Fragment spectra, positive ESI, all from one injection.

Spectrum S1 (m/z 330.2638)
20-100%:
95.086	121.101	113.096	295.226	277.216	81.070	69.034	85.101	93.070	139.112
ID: Tentatively CCCCCC1OC1CC1OC1CCCCCCCC(=O)O or a related isomer (C18H32O4, [M+NH4]+). Confidence 0.52. Observed at 6.5 min.
Structure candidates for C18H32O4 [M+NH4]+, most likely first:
CCCCCC1OC1CC1OC1CCCCCCCC(=O)O, p=0.41
none of these, p=0.59
Peak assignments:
69.034 C4H5O+
81.070 C6H9+
85.101 C6H13+
93.070 C7H9+
95.086 C7H11+
113.096 C7H13O+
121.101 C9H13+
139.112 C9H15O+
277.216 C18H29O2+ loss of 2 H2O + NH3
295.226 C18H31O3+ loss of H2O + NH3

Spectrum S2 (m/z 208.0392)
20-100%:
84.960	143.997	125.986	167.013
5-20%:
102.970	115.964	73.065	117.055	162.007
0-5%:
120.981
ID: Probably not a sample metabolite as such: calcium adduct ion, CaC7H10N3O2+. Confidence 0.63. Observed at 6.5 min.

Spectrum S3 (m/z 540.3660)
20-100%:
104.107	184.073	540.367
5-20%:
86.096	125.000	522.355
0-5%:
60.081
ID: C26H55NO8P+; most likely C26H54NO8P as [M+H]+. No structure assigned. Confidence 0.94. Observed at 6.7 min.
Peak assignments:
60.081 C3H10N+
86.096 C5H12N+
104.107 C5H14NO+
125.000 C2H6O4P+
184.073 C5H15NO4P+
522.355 C26H53NO7P+ loss of H2O
540.367 C26H55NO8P+ (precursor)

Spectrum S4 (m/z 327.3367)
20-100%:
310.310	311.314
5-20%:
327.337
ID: Tentatively N-(2-aminoethyl)octadecanamide, CCCCCCCCCCCCCCCCCC(=O)NCCN or a related isomer (C20H42N2O, [M+H]+). Confidence 0.67. Observed at 6.6 min.
Structure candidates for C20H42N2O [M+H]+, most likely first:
N-(2-aminoethyl)octadecanamide, CCCCCCCCCCCCCCCCCC(=O)NCCN, p=0.67
none of these, p=0.33
Peak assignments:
310.310 C20H40NO+ loss of NH3
327.337 C20H43N2O+ (precursor)

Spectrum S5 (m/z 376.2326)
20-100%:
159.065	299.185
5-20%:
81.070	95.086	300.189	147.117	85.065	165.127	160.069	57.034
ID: Ion formula probably C18H34NO7+. Observed at 6.5 min.
Peak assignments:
57.034 C3H5O+
81.070 C6H9+
85.065 C5H9O+
95.086 C7H11+
147.117 C11H15+
159.065 C7H11O4+
165.127 C11H17O+
299.185 C16H27O5+ loss of C2H7NO2

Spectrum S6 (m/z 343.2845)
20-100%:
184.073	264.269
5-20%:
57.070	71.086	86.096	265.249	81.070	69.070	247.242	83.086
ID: By mass alone: 86.096 C5H12N+, 83.086 C6H11+, 81.070 C6H9+, 71.086 C5H11+, 69.070 C5H9+, 57.070 C4H9+. Observed at 6.7 min.

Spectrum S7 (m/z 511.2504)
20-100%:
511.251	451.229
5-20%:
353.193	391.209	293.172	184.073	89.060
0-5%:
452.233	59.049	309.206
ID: C24H40NaO10+; most likely C24H40O10 as [M+Na]+. No structure assigned. This ion alone may not settle the call. Confidence 0.81. Observed at 6.7 min.
Peak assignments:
59.049 C3H7O+
89.060 C4H9O2+
184.073 C9H12O4+•
293.172 C15H26NaO4+
309.206 C18H29O4+
353.193 C17H30NaO6+
391.209 C20H32NaO6+
451.229 C22H36NaO8+ loss of C2H4O2
511.251 C24H40NaO10+ (precursor)

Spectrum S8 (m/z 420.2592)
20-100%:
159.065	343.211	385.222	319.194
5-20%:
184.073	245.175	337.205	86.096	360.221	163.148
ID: Ion formula probably C20H38NO8+. This ion alone may not settle the call. Confidence 0.88. Observed at 6.5 min.
Peak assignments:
159.065 C7H11O4+
163.148 C12H19+
184.073 C9H12O4+•
245.175 C13H25O4+
343.211 C18H31O6+ loss of C2H7NO2
385.222 C20H33O7+ loss of H2O + NH3

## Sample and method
MS platform: Q Exactive
Study design: Untargeted LC-MS/MS profiling of baboon blood samples run in positive mode with a pooled QC.
Preparation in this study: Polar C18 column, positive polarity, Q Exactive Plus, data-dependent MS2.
Run type: pooled QC
Method: Polar C18, positive polarity, Q Exactive Plus, ddMS2
Project: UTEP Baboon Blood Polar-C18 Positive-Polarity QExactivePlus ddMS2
